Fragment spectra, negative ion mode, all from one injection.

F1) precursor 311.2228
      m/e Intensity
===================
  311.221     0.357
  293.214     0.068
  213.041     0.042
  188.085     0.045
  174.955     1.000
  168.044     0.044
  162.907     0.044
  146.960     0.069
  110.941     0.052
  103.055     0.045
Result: Ion formula probably C18H31O4-. The call may need more than this one scan. Much of the strong signal is not assigned to this ion. The spectrum may be mixed. RT = 1341 s Collision energy 25.

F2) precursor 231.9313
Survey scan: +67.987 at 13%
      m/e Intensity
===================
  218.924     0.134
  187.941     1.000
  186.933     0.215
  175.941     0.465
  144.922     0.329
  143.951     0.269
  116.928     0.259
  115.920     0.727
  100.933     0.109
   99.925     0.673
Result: Likely inorganic or metal-containing ion. RT = 1342 s Collision energy 25.

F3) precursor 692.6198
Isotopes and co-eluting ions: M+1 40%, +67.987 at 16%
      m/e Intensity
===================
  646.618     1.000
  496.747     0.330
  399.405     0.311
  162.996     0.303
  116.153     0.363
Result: Ion formula probably C43H82NO5-. RT = 1342 s Collision energy 25.

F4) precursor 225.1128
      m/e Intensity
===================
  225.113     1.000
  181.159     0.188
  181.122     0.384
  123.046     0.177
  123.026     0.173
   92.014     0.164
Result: Precursor loses CO2 to 181.122. Ion formula probably C12H17O4-. A better scan would help confirm this. The spectrum may be mixed. RT = 1342 s Collision energy 25.

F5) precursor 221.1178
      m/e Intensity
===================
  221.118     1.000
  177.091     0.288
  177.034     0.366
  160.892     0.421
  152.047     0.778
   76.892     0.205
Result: Ion formula probably C13H17O3-. The spectrum may be mixed. RT = 1343 s Collision energy 25.

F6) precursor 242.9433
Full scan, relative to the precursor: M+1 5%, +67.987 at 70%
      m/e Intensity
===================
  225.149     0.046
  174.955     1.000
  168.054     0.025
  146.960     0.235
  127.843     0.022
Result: Likely inorganic or metal-containing ion. A better scan would help confirm this. RT = 1343 s Collision energy 25.

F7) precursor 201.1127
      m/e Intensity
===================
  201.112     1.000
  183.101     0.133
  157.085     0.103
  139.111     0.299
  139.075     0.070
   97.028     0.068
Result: Precursor loses H2O to 183.101. Ion formula probably C10H17O4-. A better scan would help confirm this. The spectrum may be mixed. RT = 1343 s Collision energy 25.

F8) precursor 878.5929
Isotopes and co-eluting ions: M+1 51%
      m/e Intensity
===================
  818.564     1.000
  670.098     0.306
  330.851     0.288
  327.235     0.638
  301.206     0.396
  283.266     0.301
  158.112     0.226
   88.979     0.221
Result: Ion formula C49H85NO10P-; adduct and structure open. A better scan would help confirm this. RT = 1343 s Collision energy 25.

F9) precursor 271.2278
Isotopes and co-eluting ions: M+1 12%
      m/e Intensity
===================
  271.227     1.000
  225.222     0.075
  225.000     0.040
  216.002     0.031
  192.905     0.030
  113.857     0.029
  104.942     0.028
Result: Precursor loses CH2O2 to 225.222. Ion formula C16H31O3-; adduct and structure open. RT = 1344 s Collision energy 25.

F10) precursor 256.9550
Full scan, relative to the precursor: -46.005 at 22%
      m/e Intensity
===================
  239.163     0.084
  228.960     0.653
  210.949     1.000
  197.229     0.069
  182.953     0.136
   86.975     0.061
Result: Likely inorganic or metal-containing ion. RT = 1345 s Collision energy 25.

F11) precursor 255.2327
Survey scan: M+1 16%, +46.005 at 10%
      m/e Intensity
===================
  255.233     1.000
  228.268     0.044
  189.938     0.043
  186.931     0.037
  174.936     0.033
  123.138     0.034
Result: Ion formula probably C16H31O2-. May be an in-source fragment. RT = 1345 s Collision energy 25.

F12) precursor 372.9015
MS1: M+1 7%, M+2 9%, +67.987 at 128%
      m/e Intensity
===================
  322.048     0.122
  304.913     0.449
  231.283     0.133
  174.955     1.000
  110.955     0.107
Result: Likely inorganic or metal-containing ion. A better scan would help confirm this. RT = 1345 s Collision energy 25.

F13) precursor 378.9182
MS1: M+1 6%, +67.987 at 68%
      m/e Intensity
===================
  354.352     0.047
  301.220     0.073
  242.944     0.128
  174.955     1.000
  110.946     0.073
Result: Likely inorganic or metal-containing ion. A better scan would help confirm this. RT = 1346 s Collision energy 25.

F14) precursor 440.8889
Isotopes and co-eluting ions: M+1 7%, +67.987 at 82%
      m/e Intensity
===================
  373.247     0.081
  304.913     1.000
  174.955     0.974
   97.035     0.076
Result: Likely inorganic or metal-containing ion. RT = 1347 s Collision energy 25.

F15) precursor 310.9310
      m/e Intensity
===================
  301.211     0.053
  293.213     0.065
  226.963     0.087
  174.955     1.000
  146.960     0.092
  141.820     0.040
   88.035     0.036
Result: Likely inorganic or metal-containing ion. The spectrum may be mixed. RT = 1347 s Collision energy 25.

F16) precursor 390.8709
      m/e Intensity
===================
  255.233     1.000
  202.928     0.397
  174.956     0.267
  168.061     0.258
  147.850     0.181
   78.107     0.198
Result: Likely inorganic or metal-containing ion. The spectrum may be mixed. RT = 1347 s Collision energy 25.

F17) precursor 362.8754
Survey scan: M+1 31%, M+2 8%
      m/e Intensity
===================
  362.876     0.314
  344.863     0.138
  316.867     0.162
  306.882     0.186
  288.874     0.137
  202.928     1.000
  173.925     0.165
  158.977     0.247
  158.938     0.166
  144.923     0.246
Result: Likely inorganic or metal-containing ion. RT = 1347 s Collision energy 25.

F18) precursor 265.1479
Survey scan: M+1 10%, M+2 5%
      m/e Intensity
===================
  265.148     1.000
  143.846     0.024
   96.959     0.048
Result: Ion formula probably C12H25O4S-. A better scan would help confirm this. RT = 1347 s Collision energy 25.

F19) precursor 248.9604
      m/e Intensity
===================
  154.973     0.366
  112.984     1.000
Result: Likely inorganic or metal-containing ion. The spectrum may be mixed. RT = 1348 s Collision energy 25.

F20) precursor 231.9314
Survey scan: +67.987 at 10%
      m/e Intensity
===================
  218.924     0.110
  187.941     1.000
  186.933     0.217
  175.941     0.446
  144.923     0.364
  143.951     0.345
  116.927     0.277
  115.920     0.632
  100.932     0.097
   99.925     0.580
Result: Likely inorganic or metal-containing ion. RT = 1349 s Collision energy 25.

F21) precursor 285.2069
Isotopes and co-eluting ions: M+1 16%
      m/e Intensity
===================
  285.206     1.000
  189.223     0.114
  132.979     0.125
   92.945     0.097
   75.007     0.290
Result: Ion formula probably C16H29O4-. RT = 1349 s Collision energy 25.

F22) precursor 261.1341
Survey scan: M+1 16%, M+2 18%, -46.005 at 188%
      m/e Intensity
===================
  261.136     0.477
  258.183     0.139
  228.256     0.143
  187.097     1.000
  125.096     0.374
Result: Ion formula probably C12H21O6-. A better scan would help confirm this. RT = 1349 s Collision energy 25.

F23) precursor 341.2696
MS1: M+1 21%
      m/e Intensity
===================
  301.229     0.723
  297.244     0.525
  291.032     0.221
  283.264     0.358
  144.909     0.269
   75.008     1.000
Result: Ion formula probably C20H37O4-. A better scan would help confirm this. RT = 1349 s Collision energy 25.

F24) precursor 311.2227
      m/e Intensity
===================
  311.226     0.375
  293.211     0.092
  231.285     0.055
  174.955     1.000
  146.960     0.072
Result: Ion formula probably C18H31O4-. Much of the strong signal is not assigned to this ion. The spectrum may be mixed. RT = 1350 s Collision energy 25.

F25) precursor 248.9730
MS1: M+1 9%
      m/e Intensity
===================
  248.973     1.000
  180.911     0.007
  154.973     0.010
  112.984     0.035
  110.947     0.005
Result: Likely inorganic or metal-containing ion. RT = 1350 s Collision energy 25.

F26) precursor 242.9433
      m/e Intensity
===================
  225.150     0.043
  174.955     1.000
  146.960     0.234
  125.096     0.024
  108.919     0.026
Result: Likely inorganic or metal-containing ion. The spectrum may be mixed. RT = 1350 s Collision energy 25.

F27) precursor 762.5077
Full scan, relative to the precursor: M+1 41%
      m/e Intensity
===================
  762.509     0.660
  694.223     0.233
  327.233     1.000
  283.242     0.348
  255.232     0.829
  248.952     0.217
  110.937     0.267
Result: Likely the lipid PE 38:6 (C43H74NO8P, [M-H]-). RT = 1350 s Collision energy 25.

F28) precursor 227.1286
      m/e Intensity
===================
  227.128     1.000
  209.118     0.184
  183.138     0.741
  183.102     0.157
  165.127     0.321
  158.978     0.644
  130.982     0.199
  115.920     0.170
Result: Precursor loses CO2 to 183.138. The spectrum may be mixed. RT = 1351 s Collision energy 25.

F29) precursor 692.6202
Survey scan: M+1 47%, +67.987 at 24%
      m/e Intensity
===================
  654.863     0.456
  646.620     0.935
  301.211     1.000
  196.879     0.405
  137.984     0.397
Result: Ion formula probably C43H82NO5-. Much of the strong signal is not assigned to this ion. RT = 1351 s Collision energy 25.

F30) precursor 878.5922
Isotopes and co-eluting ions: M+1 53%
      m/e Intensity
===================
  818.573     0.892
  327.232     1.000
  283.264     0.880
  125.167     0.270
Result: Likely the lipid PC 40:6 (C48H84NO8P, [M+HCOO]-). RT = 1351 s Collision energy 25.

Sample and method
Organism or sample type: Mus musculus
Mass spectrometer: Thermo Q Exactive Plus Orbitrap
Study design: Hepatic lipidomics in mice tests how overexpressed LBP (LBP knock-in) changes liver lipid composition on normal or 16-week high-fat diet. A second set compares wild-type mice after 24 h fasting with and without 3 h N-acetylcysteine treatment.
Run details: material: liver; genotype: wild type; treatment: 24 h fasting then N-acetylcysteine; method: negative mode, reversed phase C18; time: 3 h NAC
Title: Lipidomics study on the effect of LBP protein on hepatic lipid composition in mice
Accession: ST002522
